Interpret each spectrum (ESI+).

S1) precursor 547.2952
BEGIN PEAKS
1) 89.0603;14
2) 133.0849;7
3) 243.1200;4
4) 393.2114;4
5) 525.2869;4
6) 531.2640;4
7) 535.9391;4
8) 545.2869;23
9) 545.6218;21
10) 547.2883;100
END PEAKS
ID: Low-mass fragments fit 89.0603 C4H9O2+. Often a marker: 89.0603 (polyethylene glycol unit); isomers are possible. Eluted at 4.2 min.

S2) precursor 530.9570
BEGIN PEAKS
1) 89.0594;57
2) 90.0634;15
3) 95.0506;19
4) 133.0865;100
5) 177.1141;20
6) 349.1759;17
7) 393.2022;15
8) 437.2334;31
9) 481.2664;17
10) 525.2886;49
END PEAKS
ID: Low-mass fragments fit 133.0865 C6H13O3+, 89.0594 C4H9O2+. Often a marker: 133.0865 (polyethylene glycol unit), 89.0594 (polyethylene glycol unit); isomers are possible. Eluted at 4.2 min.

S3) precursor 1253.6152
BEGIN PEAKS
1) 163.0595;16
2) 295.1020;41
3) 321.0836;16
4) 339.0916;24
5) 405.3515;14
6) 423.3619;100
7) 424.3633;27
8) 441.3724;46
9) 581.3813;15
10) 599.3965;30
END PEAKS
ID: C59H97O28+; most likely C59H96O28 as [M+H]+. No structure assigned. Eluted at 4.3 min.
Fragment ions: 441.3724 C30H49O2+; 423.3619 C30H47O+; 405.3515 C30H45+; 339.0916 C12H19O11+; 295.1020 C11H19O9+; 163.0595 C6H11O5+

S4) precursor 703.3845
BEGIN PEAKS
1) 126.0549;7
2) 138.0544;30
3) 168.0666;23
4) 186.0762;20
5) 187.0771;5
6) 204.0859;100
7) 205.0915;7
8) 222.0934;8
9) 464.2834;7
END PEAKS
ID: Composition C34H59N2O11S+; not identified further. Eluted at 4.3 min.

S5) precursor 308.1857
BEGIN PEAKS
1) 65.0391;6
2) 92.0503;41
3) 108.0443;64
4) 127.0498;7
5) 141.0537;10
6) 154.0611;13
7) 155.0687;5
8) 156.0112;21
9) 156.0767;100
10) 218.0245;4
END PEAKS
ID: Low-mass fragments fit 92.0503 C6H6N+, 65.0391 C5H5+. Eluted at 4.4 min.

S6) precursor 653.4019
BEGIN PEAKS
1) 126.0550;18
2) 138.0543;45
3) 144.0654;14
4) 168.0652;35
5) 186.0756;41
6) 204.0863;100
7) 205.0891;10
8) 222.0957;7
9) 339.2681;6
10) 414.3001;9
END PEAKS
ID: Tentatively CC(=O)NC1C(OC2CCC3(C)C(C2)CC(O)C2C3CCC3(C)C(C(C)CCC(=O)NCC(=O)O)CCC23)OC(CO)C(O)C1O or a related isomer (C34H56N2O10, [M+H]+). Likely class: Steroids and steroid derivatives. Eluted at 4.6 min.
Chance of each structure for C34H56N2O10 [M+H]+: CC(=O)NC1C(OC2CC3CC(O)CCC3(C)C3CCC4(C)C(C(C)CCC(=O)NCC(=O)O)CCC4C23)OC(CO)C(O)C1O: 0.30; CC(=O)NC1C(OC2CCC3(C)C(C2)CC(O)C2C3CCC3(C)C(C(C)CCC(=O)NCC(=O)O)CCC23)OC(CO)C(O)C1O: 0.20; none of these: 0.50
Fragment ions: 414.3001 C26H40NO3+; 339.2681 C24H35O+; 204.0863 C8H14NO5+; 186.0756 C8H12NO4+; 168.0652 C8H10NO3+; 144.0654 C6H10NO3+; 138.0543 C7H8NO2+; 126.0550 C6H8NO2+

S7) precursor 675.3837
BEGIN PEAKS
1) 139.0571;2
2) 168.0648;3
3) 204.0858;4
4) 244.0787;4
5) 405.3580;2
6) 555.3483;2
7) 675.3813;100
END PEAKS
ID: C34H56N2NaO10+; most likely C34H56N2O10 as [M+Na]+. No structure assigned. Likely class: Steroids and steroid derivatives. Another ion of the same compound would help confirm this. Eluted at 4.6 min.
Fragment ions: 675.3813 precursor; 555.3483 C28H52NaO9+; 405.3580 C23H49O5+; 244.0787 C8H15NNaO6+; 168.0648 C8H10NO3+

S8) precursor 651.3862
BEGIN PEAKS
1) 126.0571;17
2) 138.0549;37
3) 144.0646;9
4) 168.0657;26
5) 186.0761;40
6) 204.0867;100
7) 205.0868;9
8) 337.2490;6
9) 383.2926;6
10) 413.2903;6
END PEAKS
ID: Composition C34H55N2O10+; not identified further. Likely class: Steroids and steroid derivatives. Eluted at 4.6 min.
Chance of each structure: CC(=O)NC1C(OC2CCC3(C)C(C2)CC(O)C2C3CC(O)C3(C)C(C(C)CCC(=O)NCC(=O)O)CCC23)OC(CO)C(O)C1O as [M+H-H2O]+: 0.21; CC(=O)NC1C(OC2CC3CC(=O)CCC3(C)C3CCC4(C)C(C(C)CCC(=O)NCC(=O)O)CCC4C23)OC(CO)C(O)C1O as [M+H]+ (in silico): 0.07; none of these: 0.72
Fragment ions: 413.2903 C23H41O6+; 383.2926 C21H39N2O4+; 337.2490 C19H33N2O3+; 205.0868 C12H13O3+; 204.0867 C8H14NO5+; 186.0761 C8H12NO4+; 168.0657 C8H10NO3+; 138.0549 C7H8NO2+

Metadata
Organism or sample type: Homo sapiens
Instrument: maXis
Preparation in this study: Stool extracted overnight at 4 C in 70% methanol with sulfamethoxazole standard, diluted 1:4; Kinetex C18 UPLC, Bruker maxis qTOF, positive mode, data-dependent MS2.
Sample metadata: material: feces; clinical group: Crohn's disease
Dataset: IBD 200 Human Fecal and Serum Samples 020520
